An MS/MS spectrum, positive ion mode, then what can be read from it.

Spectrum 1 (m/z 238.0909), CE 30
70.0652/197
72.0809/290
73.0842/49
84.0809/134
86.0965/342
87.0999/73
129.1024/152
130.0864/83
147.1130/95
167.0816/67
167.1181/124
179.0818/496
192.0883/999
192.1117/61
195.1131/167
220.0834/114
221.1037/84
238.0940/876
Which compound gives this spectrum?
Ion formula probably C11H13N2O4+. The selected precursor is its M+1 isotope peak.

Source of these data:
Organism or sample type: Bacteroides uniformis
MS platform: Thermo Orbitrap Exploris 480
Medium: tryptic soy broth
Strain: strain F9
Material: culture supernatant
Sample metadata: sample source: Human gut bacteria; chromatography: Reversed phase; CORTECS UPLC T3 (50 x 2.1mm, 1.6um); condition: MECFS
Project: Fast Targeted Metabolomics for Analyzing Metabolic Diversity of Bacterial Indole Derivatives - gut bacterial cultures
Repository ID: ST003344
